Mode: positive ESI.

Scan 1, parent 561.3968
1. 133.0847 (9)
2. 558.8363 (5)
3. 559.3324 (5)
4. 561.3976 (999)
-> Likely Octaethylene glycol monododecyl ether, CCCCCCCCCCCCOCCOCCOCCOCCOCCOCCOCCOCCO or a close isomer (C28H58O9, [M+Na]+). tR 7.1 min.

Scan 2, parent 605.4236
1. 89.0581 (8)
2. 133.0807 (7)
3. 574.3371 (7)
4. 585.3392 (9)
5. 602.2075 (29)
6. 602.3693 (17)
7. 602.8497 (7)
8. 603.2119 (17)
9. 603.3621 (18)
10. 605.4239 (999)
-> Best ion formula, uncertain: C32H61O10+. Another ion of the same compound would help confirm this. tR 7.1 min.

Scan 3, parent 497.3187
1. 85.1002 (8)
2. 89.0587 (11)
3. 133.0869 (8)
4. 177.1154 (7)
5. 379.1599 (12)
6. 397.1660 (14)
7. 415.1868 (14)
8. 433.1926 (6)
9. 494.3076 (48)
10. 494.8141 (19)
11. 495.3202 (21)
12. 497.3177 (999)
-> By mass alone: 89.0587 C4H9O2+, 85.1002 C6H13+. tR 7.2 min.

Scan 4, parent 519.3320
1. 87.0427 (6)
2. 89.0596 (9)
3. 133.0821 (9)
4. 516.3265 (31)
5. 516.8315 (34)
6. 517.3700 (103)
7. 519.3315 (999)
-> By mass alone: 89.0596 C4H9O2+, 87.0427 C4H7O2+. tR 7.2 min.

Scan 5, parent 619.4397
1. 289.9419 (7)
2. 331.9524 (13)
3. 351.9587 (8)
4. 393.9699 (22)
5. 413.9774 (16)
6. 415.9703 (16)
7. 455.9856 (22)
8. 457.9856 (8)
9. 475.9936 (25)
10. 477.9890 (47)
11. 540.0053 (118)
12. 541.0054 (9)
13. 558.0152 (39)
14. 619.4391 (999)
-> Best ion formula, uncertain: C31H64NaO10+. Another ion of the same compound would help confirm this. tR 7.2 min.

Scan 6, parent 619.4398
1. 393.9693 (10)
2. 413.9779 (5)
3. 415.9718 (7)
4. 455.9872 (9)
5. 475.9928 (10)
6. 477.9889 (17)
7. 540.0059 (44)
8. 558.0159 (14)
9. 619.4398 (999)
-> Best ion formula, uncertain: C31H64NaO10+. Another ion of the same compound would help confirm this. tR 7.3 min.

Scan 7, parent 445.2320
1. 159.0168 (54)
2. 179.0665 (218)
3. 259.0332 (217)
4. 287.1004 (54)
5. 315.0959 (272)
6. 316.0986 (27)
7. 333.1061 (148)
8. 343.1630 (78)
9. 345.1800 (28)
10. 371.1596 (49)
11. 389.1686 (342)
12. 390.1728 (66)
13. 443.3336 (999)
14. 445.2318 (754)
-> Best ion formula, uncertain: C20H39NaO7P+. tR 7.5 min.
Annotated peaks: 445.2318 C20H39NaO7P+ (precursor); 389.1686 C16H31NaO7P+; 371.1596 C16H29NaO6P+; 333.1061 C12H23NaO7P+; 315.0959 C12H21NaO6P+; 287.1004 C11H21NaO5P+; 259.0332 C8H13NaO6P+; 179.0665 C8H12NaO3+; 159.0168 C4H9NaO3P+

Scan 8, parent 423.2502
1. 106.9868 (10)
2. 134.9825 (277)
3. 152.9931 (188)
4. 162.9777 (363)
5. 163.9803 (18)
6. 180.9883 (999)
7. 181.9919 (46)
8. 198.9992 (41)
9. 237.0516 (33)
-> Tentatively dibutyl 2-dibutoxyphosphorylbutanedioate, CCCCOC(=O)CC(C(=O)OCCCC)P(=O)(OCCCC)OCCCC (C20H39O7P, [M+H]+). tR 7.5 min.
Annotated peaks: 180.9883 C4H6O6P+; 162.9777 C4H4O5P+; 152.9931 C3H6O5P+; 134.9825 C3H4O4P+
Possible structures for C20H39O7P [M+H]+ (probability): dibutyl 2-dibutoxyphosphorylbutanedioate, CCCCOC(=O)CC(C(=O)OCCCC)P(=O)(OCCCC)OCCCC: 64%; not listed: 36%

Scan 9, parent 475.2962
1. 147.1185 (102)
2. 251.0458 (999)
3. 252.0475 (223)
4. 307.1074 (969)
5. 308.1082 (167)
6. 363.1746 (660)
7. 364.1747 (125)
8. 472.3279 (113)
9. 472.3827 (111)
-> Ion C28H44O4P+, likely [M+H]+ of C28H43O4P; structure open. tR 8.1 min.

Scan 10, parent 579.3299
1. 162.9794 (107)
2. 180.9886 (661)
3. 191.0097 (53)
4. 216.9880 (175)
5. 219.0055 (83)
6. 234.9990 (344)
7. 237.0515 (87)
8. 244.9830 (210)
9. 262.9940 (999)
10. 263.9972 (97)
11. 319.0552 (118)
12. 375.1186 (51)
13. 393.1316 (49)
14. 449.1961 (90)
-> Ion C28H52O10P+, likely [M+H]+ of C28H51O10P; structure open. A better scan would help confirm this. tR 8.3 min.
Annotated peaks: 393.1316 C16H26O9P+; 244.9830 C8H6O7P+; 216.9880 C7H6O6P+; 180.9886 C4H6O6P+; 162.9794 C4H4O5P+
Possible structures for C28H51O10P [M+H]+ (probability): CCCCOC(=O)CC(C(=O)OCCCC)P(=O)(OCCCC)C(CC(=O)OCCCC)C(=O)OCCCC (in silico): 13%; not listed: 87%

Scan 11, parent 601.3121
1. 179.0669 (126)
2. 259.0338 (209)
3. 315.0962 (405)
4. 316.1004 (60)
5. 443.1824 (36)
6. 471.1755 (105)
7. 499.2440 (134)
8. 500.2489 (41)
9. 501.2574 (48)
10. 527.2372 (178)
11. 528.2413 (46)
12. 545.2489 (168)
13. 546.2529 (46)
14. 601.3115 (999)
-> Ion C28H51NaO10P+, likely [M+Na]+ of C28H51O10P; structure open. A better scan would help confirm this. tR 8.3 min.
Annotated peaks: 601.3115 C28H51NaO10P+ (precursor); 545.2489 C24H43NaO10P+; 527.2372 C24H41NaO9P+; 471.1755 C20H33NaO9P+

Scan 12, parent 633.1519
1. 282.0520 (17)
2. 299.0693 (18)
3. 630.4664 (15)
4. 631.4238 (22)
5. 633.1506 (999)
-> Reads as siloxane background ion. A better scan would help confirm this. tR 9.0 min.

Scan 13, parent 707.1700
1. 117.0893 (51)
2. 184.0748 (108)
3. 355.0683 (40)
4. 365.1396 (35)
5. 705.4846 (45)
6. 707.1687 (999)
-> Reads as siloxane background ion. A better scan would help confirm this. tR 9.6 min.

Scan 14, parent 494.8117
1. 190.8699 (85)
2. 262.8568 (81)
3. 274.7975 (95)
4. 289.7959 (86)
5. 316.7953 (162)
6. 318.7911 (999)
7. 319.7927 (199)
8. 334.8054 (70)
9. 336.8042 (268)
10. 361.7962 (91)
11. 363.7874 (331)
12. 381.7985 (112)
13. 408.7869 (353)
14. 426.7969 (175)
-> Reads as inorganic or metal-containing ion. tR 10.6 min.

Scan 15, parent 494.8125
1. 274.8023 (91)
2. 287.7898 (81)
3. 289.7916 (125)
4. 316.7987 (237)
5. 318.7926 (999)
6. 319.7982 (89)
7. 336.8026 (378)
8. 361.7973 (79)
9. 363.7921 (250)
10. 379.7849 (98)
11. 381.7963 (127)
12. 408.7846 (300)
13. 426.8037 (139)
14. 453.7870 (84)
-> Reads as inorganic or metal-containing ion. tR 11.2 min.

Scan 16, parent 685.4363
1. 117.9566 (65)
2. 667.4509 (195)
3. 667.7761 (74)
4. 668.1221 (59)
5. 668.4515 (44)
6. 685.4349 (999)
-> Best ion formula, uncertain: C42H63NaO4P+. Another ion of the same compound would help confirm this. tR 11.4 min.

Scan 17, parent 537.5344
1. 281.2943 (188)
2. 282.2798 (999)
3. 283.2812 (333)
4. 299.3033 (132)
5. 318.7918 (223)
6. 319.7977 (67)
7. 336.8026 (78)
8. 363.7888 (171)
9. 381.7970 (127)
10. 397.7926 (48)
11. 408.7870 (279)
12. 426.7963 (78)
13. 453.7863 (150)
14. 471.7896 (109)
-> [M+H]+ of C34H68N2O2; a weak lead is N-[2-(hexadecanoylamino)ethyl]hexadecanamide, CCCCCCCCCCCCCCCC(=O)NCCNC(=O)CCCCCCCCCCCCCCC or something close to it. tR 11.4 min.
Annotated peaks: 299.3033 C18H39N2O+; 282.2798 C18H36NO+; 281.2943 C18H37N2+
Possible structures for C34H68N2O2 [M+H]+ (probability): N-[2-(hexadecanoylamino)ethyl]hexadecanamide, CCCCCCCCCCCCCCCC(=O)NCCNC(=O)CCCCCCCCCCCCCCC: 64%; not listed: 36%

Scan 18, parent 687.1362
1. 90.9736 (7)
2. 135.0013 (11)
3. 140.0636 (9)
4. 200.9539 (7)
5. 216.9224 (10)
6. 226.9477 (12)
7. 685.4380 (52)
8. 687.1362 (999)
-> Reads as inorganic or metal-containing ion. A better scan would help confirm this. tR 11.7 min.

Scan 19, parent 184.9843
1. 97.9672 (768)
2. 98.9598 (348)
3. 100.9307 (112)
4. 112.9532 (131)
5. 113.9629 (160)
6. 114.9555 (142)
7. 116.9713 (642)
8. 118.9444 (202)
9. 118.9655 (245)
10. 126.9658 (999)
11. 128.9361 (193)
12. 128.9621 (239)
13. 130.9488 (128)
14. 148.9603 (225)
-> Reads as inorganic or metal-containing ion. tR 12.2 min.

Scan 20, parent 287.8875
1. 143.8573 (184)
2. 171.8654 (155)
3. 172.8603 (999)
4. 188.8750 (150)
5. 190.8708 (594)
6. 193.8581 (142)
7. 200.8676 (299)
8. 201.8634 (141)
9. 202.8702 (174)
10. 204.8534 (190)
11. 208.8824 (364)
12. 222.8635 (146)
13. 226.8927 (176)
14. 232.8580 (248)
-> Reads as inorganic or metal-containing ion. tR 12.3 min.

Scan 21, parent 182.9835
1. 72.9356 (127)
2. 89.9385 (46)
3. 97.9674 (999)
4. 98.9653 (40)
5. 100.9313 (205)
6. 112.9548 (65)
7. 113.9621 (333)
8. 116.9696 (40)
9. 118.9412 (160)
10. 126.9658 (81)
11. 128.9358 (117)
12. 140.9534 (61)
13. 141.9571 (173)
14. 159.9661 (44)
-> Reads as inorganic or metal-containing ion. tR 12.4 min.

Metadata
Organism or sample type: Homo sapiens
MS platform: maXis
Clinical group: pregnant
Material: vaginal swab
Treatment: before probiotic supplement
Method: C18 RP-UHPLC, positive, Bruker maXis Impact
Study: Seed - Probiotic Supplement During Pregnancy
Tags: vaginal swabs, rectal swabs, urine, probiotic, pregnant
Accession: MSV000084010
